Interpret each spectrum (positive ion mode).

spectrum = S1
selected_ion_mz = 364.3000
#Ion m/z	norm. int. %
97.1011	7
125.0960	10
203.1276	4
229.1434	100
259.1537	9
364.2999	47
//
Low-mass fragments fit 125.0960 C8H13O+, 97.1011 C7H13+. Formula: undetermined. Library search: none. Retention 617 s.

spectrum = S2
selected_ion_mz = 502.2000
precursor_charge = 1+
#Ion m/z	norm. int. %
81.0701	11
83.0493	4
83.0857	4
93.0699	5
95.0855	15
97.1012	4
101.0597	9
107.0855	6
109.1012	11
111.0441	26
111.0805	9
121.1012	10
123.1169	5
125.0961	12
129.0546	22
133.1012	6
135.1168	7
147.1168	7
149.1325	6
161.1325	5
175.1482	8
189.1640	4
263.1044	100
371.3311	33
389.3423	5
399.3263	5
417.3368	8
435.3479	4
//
Low-mass fragments fit 129.0546 C6H9O3+, 125.0961 C8H13O+, 121.1012 C9H13+, 111.0805 C7H11O+, 111.0441 C6H7O2+, 109.1012 C8H13+, 95.0855 C7H11+, 81.0701 C6H9+. Formula: undetermined. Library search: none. Retention 622 s.

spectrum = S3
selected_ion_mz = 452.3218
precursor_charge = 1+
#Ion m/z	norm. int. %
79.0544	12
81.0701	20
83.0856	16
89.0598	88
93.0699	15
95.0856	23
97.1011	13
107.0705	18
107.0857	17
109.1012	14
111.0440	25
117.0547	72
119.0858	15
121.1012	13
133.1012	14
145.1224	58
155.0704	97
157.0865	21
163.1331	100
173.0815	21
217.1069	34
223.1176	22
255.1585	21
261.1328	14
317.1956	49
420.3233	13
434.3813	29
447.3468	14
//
[M+NH4]+ of C22H42O8; probably Bis[2-(2-butoxyethoxy)ethyl] hexandioate, CCCCOCCOCCOC(=O)CCCCC(=O)OCCOCCOCCCC or a near isomer. Retention 621 s.
Ranked candidates for C22H42O8 [M+NH4]+: Bis[2-(2-butoxyethoxy)ethyl] hexandioate, CCCCOCCOCCOC(=O)CCCCC(=O)OCCOCCOCCCC, p=0.16 | none of these, p=0.84

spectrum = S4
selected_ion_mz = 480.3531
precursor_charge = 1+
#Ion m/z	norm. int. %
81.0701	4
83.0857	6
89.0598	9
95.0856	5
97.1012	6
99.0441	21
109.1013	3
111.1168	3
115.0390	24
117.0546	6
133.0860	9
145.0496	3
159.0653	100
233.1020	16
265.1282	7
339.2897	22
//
Assigned ions: 339.2897 C21H39O3+, 159.0653 C7H11O4+, 115.0390 C5H7O3+. Tentative composition C24H50NO8+. Retention 617 s.

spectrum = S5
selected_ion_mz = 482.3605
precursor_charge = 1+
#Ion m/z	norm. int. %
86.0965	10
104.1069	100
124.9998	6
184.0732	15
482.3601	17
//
Likely the lipid LPC O-16:0 (C24H52NO6P, [M+H]+). Retention 621 s.

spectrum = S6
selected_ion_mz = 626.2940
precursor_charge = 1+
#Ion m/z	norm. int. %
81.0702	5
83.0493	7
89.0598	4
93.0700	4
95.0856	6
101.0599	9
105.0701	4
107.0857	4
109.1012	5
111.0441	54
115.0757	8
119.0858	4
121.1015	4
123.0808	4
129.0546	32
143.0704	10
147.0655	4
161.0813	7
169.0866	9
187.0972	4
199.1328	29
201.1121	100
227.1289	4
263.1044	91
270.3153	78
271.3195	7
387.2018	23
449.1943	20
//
Tentative composition C28H49ClNO12+. Retention 622 s.

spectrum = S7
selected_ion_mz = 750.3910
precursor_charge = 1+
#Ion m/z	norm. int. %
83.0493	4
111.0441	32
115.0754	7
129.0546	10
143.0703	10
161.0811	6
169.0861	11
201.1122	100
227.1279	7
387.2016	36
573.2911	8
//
Assigned ions: 387.2016 C19H31O8+, 201.1122 C10H17O4+, 169.0861 C9H13O3+, 111.0441 C6H7O2+. Likely formula C35H56O16 ([M+NH4]+, ion C35H60NO16+). Retention 620 s.

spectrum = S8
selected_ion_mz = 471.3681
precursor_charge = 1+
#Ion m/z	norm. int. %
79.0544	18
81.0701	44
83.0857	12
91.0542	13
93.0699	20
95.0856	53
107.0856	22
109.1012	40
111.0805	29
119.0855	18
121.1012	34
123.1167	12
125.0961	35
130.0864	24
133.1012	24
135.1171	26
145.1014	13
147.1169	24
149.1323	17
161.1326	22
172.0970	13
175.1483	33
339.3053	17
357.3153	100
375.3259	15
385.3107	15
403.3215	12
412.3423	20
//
Likely formula C27H50O6 ([M+H]+, ion C27H51O6+). Retention 617 s.

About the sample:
Source given for the study: environmental samples
Acquired on: Q Exactive
Study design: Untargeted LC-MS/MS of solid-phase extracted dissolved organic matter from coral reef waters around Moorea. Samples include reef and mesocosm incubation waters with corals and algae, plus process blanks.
Extract: solid-phase extraction (PPL)
Setting: coral reef, Moorea
Material: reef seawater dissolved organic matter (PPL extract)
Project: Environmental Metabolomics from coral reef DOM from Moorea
